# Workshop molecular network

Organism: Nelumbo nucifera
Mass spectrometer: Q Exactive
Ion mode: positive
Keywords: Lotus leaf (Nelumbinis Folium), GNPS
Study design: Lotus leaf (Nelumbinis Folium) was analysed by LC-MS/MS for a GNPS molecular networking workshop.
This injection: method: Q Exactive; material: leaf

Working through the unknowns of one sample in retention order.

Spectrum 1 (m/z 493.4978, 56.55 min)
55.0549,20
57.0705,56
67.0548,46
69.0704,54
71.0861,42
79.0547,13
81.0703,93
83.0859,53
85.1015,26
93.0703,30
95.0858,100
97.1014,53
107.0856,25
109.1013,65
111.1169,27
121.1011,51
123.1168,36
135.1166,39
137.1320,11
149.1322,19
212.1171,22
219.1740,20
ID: C33H65O2+; most likely C33H64O2 as [M+H]+. No structure assigned. Confidence 0.77.
Fragment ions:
  149.1322 C11H17+
  137.1320 C10H17+
  135.1166 C10H15+
  123.1168 C9H15+
  121.1011 C9H13+
  111.1169 C8H15+
  109.1013 C8H13+
  107.0856 C8H11+
  97.1014 C7H13+
  95.0858 C7H11+
  93.0703 C7H9+
  85.1015 C6H13+
  83.0859 C6H11+
  81.0703 C6H9+
  79.0547 C6H7+
  71.0861 C5H11+
  69.0704 C5H9+
  67.0548 C5H7+
  57.0705 C4H9+
  55.0549 C4H7+

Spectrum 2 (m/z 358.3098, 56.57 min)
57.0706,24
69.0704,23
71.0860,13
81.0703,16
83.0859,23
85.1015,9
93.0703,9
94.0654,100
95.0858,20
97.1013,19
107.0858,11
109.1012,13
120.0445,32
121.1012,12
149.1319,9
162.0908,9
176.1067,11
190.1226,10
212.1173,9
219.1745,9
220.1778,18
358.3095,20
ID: C24H40NO+; most likely C24H39NO as [M+H]+. No structure assigned. Confidence 0.78.
Fragment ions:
  358.3095 C24H40NO+ precursor
  219.1745 C15H23O+
  190.1226 C12H16NO+
  176.1067 C11H14NO+
  162.0908 C10H12NO+
  149.1319 C11H17+
  121.1012 C9H13+
  120.0445 C7H6NO+
  109.1012 C8H13+
  107.0858 C8H11+
  97.1013 C7H13+
  95.0858 C7H11+
  94.0654 C6H8N+
  93.0703 C7H9+
  85.1015 C6H13+
  83.0859 C6H11+
  81.0703 C6H9+
  71.0860 C5H11+
  69.0704 C5H9+
  57.0706 C4H9+

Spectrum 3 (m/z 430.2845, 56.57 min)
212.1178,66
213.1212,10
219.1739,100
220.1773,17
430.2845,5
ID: Best ion formula, uncertain: C28H36N3O+. Confidence 0.63.
Fragment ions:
  430.2845 C28H36N3O+ precursor
  219.1739 C15H23O+
  212.1178 C13H14N3+
Possible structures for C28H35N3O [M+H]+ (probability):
  CC(C)(C)c1cc(CNC(=Nc2ccccc2)Nc2ccccc2)cc(C(C)(C)C)c1O (in silico) 0.13
  not listed 0.87

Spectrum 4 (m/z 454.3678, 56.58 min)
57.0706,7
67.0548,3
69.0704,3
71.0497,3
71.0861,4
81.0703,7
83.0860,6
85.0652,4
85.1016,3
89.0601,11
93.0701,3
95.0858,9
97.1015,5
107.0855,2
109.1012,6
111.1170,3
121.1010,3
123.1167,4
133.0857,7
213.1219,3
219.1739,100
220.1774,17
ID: Best ion formula, uncertain: C30H48NO2+. Confidence 0.51.
Fragment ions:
  219.1739 C15H23O+
  109.1012 C8H13+
  97.1015 C7H13+
  95.0858 C7H11+
  85.0652 C5H9O+
  83.0860 C6H11+
  81.0703 C6H9+
  57.0706 C4H9+

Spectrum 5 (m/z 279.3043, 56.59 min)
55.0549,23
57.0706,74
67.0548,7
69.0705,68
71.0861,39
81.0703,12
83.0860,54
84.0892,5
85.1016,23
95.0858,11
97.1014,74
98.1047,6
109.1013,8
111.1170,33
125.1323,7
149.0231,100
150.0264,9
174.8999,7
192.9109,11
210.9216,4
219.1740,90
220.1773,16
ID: Composition C20H39+; not identified further. Confidence 1.00.
Fragment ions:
  125.1323 C9H17+
  111.1170 C8H15+
  109.1013 C8H13+
  97.1014 C7H13+
  95.0858 C7H11+
  85.1016 C6H13+
  83.0860 C6H11+
  81.0703 C6H9+
  71.0861 C5H11+
  69.0705 C5H9+
  67.0548 C5H7+
  57.0706 C4H9+
  55.0549 C4H7+

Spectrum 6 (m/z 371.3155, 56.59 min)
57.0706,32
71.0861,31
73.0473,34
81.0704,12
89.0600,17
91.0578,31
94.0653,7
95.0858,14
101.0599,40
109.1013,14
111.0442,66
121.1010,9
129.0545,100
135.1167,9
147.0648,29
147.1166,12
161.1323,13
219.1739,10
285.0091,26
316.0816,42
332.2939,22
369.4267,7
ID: Likely Di(2-ethylhexyl) adipate, CCCCC(CC)COC(=O)CCCCC(=O)OCC(CC)CCCC or a close isomer (C22H42O4, [M+H]+). Class: Fatty Acyls. Confidence 0.86.
Fragment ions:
  161.1323 C12H17+
  147.1166 C11H15+
  147.0648 C6H11O4+
  135.1167 C10H15+
  129.0545 C6H9O3+
  121.1010 C9H13+
  111.0442 C6H7O2+
  109.1013 C8H13+
  101.0599 C5H9O2+
  95.0858 C7H11+
  81.0704 C6H9+
  71.0861 C5H11+
  57.0706 C4H9+
Possible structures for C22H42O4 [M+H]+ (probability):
  Di(2-ethylhexyl) adipate, CCCCC(CC)COC(=O)CCCCC(=O)OCC(CC)CCCC 0.44
  Dioctyl adipate, CCCCCCCCOC(=O)CCCCC(=O)OCCCCCCCC 0.14
  not listed 0.42

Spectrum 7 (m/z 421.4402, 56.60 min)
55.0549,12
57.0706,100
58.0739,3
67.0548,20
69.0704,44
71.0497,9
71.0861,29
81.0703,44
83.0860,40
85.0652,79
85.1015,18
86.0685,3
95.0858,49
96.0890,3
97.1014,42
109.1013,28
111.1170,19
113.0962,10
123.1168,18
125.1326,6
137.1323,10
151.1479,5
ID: Small ions: 151.1479 C11H19+, 137.1323 C10H17+, 125.1326 C9H17+, 123.1168 C9H15+, 113.0962 C7H13O+, 111.1170 C8H15+, 109.1013 C8H13+, 97.1014 C7H13+, 95.0858 C7H11+, 85.1015 C6H13+, 85.0652 C5H9O+, 83.0860 C6H11+, 81.0703 C6H9+, 71.0861 C5H11+, 71.0497 C4H7O+.

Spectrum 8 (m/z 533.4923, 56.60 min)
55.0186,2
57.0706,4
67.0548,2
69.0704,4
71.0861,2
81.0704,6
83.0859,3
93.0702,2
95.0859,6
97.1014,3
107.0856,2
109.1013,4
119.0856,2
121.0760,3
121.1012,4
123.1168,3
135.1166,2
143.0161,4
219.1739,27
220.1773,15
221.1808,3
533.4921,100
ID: Small ions: 135.1166 C10H15+, 123.1168 C9H15+, 121.1012 C9H13+, 121.0760 C7H9N2+, 119.0856 C9H11+, 109.1013 C8H13+, 107.0856 C8H11+, 97.1014 C7H13+, 95.0859 C7H11+, 93.0702 C7H9+, 83.0859 C6H11+, 81.0704 C6H9+, 71.0861 C5H11+, 69.0704 C5H9+, 67.0548 C5H7+.

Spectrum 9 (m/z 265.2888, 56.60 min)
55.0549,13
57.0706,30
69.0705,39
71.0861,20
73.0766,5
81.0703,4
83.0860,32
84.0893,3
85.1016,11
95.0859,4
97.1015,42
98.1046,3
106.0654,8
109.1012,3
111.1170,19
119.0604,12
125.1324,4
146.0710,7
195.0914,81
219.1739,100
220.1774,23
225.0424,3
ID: Small ions: 111.1170 C8H15+, 97.1015 C7H13+, 85.1016 C6H13+, 83.0860 C6H11+, 71.0861 C5H11+.

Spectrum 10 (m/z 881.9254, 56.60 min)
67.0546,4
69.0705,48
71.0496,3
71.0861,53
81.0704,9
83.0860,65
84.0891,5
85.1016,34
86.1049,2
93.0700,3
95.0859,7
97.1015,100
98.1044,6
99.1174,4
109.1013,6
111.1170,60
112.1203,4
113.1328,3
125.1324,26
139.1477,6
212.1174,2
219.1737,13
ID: Small ions: 125.1324 C9H17+, 111.1170 C8H15+, 109.1013 C8H13+, 97.1015 C7H13+, 95.0859 C7H11+, 85.1016 C6H13+, 83.0860 C6H11+, 81.0704 C6H9+.

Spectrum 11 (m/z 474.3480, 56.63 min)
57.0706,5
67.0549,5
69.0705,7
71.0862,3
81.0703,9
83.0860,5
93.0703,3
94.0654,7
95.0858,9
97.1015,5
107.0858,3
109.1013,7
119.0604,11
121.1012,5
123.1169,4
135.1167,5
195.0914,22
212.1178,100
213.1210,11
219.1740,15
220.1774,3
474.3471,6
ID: Small ions: 135.1167 C10H15+, 121.1012 C9H13+, 119.0604 C7H7N2+, 109.1013 C8H13+, 97.1015 C7H13+, 95.0858 C7H11+, 94.0654 C6H8N+, 83.0860 C6H11+, 81.0703 C6H9+.

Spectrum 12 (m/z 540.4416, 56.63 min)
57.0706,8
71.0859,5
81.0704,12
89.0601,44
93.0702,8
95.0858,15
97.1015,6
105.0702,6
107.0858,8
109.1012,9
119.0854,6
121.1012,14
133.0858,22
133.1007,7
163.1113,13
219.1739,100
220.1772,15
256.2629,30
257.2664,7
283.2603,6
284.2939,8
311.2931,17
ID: Small ions: 133.0858 C6H13O3+, 121.1012 C9H13+, 119.0854 C9H11+, 109.1012 C8H13+, 107.0858 C8H11+, 105.0702 C8H9+, 97.1015 C7H13+, 95.0858 C7H11+, 93.0702 C7H9+, 89.0601 C4H9O2+, 81.0704 C6H9+, 71.0859 C5H11+. Often a marker: 133.0858 (polyethylene glycol unit), 89.0601 (polyethylene glycol unit); isomers are possible.

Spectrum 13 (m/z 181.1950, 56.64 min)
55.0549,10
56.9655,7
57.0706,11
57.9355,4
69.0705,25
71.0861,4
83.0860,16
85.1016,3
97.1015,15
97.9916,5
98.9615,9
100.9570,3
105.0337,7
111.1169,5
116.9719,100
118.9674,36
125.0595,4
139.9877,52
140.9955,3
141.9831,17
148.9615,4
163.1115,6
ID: Best ion formula, uncertain: C13H25+. Much of the strong signal is not assigned to this ion.

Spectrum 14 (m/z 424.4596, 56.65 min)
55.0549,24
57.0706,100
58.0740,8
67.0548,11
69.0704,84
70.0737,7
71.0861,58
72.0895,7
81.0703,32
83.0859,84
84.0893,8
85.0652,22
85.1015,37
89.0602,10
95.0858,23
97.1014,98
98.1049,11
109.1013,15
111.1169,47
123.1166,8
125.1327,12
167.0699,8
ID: Small ions: 125.1327 C9H17+, 123.1166 C9H15+, 111.1169 C8H15+, 109.1013 C8H13+, 97.1014 C7H13+, 95.0858 C7H11+, 89.0602 C4H9O2+, 85.1015 C6H13+, 85.0652 C5H9O+, 83.0859 C6H11+, 81.0703 C6H9+, 71.0861 C5H11+.

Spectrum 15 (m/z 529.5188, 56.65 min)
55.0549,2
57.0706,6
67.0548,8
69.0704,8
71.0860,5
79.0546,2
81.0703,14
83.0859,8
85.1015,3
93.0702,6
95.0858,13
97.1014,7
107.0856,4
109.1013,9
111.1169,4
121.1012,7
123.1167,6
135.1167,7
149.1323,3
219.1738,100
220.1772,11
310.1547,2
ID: Composition C33H69O4+; not identified further. Another ion of the same compound would help confirm this.
